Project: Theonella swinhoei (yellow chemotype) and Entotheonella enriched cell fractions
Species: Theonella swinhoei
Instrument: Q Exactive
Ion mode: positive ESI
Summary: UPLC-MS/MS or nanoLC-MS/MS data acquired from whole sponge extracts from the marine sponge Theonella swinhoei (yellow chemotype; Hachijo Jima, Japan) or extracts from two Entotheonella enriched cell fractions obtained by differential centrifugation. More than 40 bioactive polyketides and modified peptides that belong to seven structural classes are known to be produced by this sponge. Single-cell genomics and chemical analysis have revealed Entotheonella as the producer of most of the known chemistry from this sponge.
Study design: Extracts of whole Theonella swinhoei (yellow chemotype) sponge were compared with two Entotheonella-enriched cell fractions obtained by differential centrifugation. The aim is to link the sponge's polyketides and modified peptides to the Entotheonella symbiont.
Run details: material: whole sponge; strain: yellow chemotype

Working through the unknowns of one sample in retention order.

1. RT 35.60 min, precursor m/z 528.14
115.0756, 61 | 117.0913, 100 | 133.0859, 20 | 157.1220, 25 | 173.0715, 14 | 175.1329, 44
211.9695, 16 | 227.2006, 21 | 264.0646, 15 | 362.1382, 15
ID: Small ions: 117.0913 C6H13O2+, 115.0756 C6H11O2+. No confident formula. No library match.

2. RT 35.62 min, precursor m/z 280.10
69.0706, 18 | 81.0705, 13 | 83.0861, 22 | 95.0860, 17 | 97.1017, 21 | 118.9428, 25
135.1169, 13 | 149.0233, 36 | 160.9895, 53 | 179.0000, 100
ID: Small ions: 97.1017 C7H13+, 95.0860 C7H11+, 83.0861 C6H11+, 81.0705 C6H9+, 69.0706 C5H9+. No confident formula. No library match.

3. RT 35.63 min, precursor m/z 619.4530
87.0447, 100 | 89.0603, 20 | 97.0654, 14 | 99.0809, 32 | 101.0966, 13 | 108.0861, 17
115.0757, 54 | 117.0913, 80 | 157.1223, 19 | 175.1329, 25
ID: Small ions: 117.0913 C6H13O2+, 115.0757 C6H11O2+, 101.0966 C6H13O+, 99.0809 C6H11O+, 97.0654 C6H9O+, 89.0603 C4H9O2+, 87.0447 C4H7O2+. Commonly read as 89.0603 (polyethylene glycol unit), though other structures fit. No confident formula. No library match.

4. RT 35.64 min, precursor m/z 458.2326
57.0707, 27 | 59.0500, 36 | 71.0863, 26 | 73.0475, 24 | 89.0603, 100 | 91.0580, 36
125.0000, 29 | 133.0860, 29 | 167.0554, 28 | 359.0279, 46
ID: Small ions: 89.0603 C4H9O2+, 71.0863 C5H11+, 59.0500 C3H7O+, 57.0707 C4H9+. Commonly read as 89.0603 (polyethylene glycol unit), though other structures fit. No confident formula. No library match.

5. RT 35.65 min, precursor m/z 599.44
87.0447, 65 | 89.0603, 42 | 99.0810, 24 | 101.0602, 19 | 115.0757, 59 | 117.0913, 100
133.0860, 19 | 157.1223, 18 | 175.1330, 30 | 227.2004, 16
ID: Small ions: 117.0913 C6H13O2+, 115.0757 C6H11O2+, 101.0602 C5H9O2+, 99.0810 C6H11O+, 89.0603 C4H9O2+, 87.0447 C4H7O2+. Commonly read as 89.0603 (polyethylene glycol unit), though other structures fit. No confident formula. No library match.

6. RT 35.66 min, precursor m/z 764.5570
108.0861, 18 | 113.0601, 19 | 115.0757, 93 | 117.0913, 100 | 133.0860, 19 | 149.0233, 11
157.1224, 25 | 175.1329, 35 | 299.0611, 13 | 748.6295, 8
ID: Small ions: 117.0913 C6H13O2+, 115.0757 C6H11O2+, 113.0601 C6H9O2+. No confident formula. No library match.

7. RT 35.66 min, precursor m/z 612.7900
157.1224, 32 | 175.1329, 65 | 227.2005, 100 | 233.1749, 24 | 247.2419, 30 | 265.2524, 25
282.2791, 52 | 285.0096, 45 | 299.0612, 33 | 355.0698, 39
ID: No confident formula. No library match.

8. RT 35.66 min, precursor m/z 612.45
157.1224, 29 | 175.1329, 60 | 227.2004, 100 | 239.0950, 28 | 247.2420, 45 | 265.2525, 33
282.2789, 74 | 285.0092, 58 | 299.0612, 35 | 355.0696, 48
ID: No confident formula. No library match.

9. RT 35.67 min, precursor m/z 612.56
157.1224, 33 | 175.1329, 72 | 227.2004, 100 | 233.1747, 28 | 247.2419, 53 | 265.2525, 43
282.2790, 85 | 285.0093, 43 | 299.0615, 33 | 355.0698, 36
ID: No confident formula. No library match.

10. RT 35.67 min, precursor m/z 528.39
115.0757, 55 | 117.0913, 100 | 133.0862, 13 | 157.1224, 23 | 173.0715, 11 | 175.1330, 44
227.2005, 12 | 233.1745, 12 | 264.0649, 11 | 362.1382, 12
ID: Small ions: 117.0913 C6H13O2+, 115.0757 C6H11O2+. No confident formula. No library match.

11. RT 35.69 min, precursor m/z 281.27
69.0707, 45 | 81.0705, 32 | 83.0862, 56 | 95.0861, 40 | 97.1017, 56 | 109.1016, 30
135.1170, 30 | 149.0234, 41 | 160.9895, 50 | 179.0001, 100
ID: Small ions: 81.0705 C6H9+, 69.0707 C5H9+. No confident formula. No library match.

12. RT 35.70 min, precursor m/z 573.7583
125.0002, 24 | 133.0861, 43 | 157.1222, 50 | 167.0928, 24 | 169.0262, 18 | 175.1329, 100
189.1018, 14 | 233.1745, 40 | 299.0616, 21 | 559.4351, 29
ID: No confident formula. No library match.

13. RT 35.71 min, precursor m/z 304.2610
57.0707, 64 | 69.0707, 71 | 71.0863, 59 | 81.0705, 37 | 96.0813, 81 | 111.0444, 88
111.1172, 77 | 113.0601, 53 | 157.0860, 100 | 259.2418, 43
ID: Small ions: 111.1172 C8H15+, 96.0813 C6H10N+, 81.0705 C6H9+, 71.0863 C5H11+, 69.0707 C5H9+. No confident formula. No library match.

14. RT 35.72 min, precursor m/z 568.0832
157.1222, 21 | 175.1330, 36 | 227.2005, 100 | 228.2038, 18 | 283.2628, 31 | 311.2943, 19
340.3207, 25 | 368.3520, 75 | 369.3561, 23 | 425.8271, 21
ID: No confident formula. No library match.

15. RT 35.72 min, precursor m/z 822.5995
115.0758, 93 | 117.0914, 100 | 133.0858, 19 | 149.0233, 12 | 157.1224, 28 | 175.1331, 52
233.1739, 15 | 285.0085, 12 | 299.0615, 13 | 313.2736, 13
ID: Small ions: 117.0914 C6H13O2+, 115.0758 C6H11O2+. No confident formula. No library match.

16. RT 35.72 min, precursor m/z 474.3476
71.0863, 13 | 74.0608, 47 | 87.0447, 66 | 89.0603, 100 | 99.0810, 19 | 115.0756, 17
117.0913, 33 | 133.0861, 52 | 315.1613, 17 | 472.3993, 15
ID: Small ions: 117.0913 C6H13O2+, 115.0756 C6H11O2+, 99.0810 C6H11O+, 89.0603 C4H9O2+, 87.0447 C4H7O2+, 74.0608 C3H8NO+, 71.0863 C5H11+. Commonly read as 89.0603 (polyethylene glycol unit), though other structures fit. No confident formula. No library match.

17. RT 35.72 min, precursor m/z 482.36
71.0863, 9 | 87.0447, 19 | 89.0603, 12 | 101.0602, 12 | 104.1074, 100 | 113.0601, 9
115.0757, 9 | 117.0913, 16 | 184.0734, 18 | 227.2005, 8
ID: Small ions: 117.0913 C6H13O2+, 115.0757 C6H11O2+, 113.0601 C6H9O2+, 104.1074 C5H14NO+, 101.0602 C5H9O2+, 89.0603 C4H9O2+, 87.0447 C4H7O2+, 71.0863 C5H11+. Commonly read as 104.1074 (choline), though other structures fit. No confident formula. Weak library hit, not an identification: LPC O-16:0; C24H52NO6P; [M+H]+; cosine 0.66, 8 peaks.

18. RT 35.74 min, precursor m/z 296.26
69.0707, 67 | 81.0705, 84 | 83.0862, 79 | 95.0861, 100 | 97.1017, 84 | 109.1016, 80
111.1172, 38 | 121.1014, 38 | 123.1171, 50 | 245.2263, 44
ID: Small ions: 123.1171 C9H15+, 121.1014 C9H13+, 111.1172 C8H15+, 109.1016 C8H13+, 97.1017 C7H13+, 95.0861 C7H11+, 83.0862 C6H11+, 81.0705 C6H9+, 69.0707 C5H9+. No confident formula. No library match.

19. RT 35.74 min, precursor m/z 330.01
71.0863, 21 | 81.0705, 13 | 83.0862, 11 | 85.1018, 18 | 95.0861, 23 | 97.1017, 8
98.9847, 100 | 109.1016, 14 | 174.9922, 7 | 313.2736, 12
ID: Small ions: 109.1016 C8H13+, 97.1017 C7H13+, 95.0861 C7H11+, 85.1018 C6H13+, 83.0862 C6H11+, 81.0705 C6H9+, 71.0863 C5H11+. No confident formula. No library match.

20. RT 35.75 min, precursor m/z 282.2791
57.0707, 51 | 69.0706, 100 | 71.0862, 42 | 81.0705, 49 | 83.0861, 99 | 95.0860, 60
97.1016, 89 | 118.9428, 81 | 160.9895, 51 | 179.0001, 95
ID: Small ions: 97.1016 C7H13+, 95.0860 C7H11+, 83.0861 C6H11+, 81.0705 C6H9+, 71.0862 C5H11+, 69.0706 C5H9+, 57.0707 C4H9+. No confident formula. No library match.

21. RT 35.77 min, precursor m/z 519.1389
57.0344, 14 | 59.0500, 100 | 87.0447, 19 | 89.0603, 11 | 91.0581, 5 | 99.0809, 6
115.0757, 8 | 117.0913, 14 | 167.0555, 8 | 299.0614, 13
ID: Reads as siloxane background ion. This scan alone may not settle the call. Estimated probability 0.91.

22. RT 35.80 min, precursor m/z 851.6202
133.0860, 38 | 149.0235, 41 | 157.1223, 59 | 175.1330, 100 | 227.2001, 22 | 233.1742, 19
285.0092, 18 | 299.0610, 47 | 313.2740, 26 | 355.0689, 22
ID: No confident formula. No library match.

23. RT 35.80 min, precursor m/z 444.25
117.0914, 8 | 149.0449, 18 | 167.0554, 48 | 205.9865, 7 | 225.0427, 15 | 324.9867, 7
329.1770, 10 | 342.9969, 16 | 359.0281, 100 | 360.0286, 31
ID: Reads as siloxane background ion. Estimated probability 0.95.

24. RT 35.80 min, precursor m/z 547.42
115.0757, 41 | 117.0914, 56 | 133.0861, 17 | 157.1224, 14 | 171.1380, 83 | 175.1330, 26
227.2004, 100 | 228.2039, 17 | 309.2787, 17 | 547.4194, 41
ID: Small ions: 117.0914 C6H13O2+, 115.0757 C6H11O2+. No confident formula. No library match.

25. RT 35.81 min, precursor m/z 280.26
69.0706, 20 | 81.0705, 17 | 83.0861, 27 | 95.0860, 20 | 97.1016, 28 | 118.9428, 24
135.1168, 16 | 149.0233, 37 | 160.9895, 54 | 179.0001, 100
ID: Small ions: 69.0706 C5H9+. No confident formula. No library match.

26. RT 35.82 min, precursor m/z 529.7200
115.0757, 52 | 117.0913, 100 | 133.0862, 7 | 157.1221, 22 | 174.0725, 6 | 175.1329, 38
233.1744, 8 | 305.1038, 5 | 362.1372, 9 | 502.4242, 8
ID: Small ions: 117.0913 C6H13O2+, 115.0757 C6H11O2+. No confident formula. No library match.

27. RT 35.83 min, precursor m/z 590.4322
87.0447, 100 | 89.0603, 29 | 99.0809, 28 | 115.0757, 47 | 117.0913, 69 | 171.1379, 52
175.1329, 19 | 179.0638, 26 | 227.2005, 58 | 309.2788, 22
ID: Small ions: 117.0913 C6H13O2+, 115.0757 C6H11O2+, 99.0809 C6H11O+, 89.0603 C4H9O2+, 87.0447 C4H7O2+. Commonly read as 89.0603 (polyethylene glycol unit), though other structures fit. No confident formula. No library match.

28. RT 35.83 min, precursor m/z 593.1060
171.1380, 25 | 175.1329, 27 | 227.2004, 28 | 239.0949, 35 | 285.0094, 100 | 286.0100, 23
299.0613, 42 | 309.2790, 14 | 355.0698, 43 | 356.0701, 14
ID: Reads as siloxane background ion. Estimated probability 0.95.

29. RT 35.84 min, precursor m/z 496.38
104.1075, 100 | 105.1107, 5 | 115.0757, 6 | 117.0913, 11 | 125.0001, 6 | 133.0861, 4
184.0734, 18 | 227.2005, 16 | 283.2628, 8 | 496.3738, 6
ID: Small ions: 117.0913 C6H13O2+, 115.0757 C6H11O2+, 104.1075 C5H14NO+. Commonly read as 104.1075 (choline), though other structures fit. No confident formula. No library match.

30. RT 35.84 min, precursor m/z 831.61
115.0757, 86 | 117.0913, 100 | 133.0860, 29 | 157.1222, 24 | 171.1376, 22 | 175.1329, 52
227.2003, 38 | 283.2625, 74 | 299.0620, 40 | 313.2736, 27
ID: Small ions: 117.0913 C6H13O2+, 115.0757 C6H11O2+. No confident formula. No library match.

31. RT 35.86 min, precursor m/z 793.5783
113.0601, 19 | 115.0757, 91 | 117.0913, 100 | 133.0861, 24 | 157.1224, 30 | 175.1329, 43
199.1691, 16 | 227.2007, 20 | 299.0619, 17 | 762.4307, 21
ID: Small ions: 117.0913 C6H13O2+, 115.0757 C6H11O2+, 113.0601 C6H9O2+. No confident formula. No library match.

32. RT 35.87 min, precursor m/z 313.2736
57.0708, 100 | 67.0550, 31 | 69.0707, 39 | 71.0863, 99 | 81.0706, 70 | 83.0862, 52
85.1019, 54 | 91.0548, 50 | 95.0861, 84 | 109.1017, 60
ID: Small ions: 109.1017 C8H13+, 95.0861 C7H11+, 91.0548 C7H7+, 85.1019 C6H13+, 83.0862 C6H11+, 81.0706 C6H9+, 71.0863 C5H11+, 69.0707 C5H9+, 67.0550 C5H7+. Commonly read as 91.0548 (benzyl or tropylium), though other structures fit. No confident formula. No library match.

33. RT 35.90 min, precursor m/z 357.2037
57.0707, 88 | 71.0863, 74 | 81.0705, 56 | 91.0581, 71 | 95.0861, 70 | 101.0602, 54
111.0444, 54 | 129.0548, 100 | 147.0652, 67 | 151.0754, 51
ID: Small ions: 129.0548 C6H9O3+, 111.0444 C6H7O2+, 101.0602 C5H9O2+, 95.0861 C7H11+, 81.0705 C6H9+, 71.0863 C5H11+. No confident formula. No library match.

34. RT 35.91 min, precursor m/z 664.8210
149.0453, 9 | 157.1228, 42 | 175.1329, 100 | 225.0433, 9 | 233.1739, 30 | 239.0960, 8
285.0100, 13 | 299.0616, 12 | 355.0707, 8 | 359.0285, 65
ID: Small ions: 157.1228 C9H17O2+, 149.0453 C5H9O5+. No confident formula. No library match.
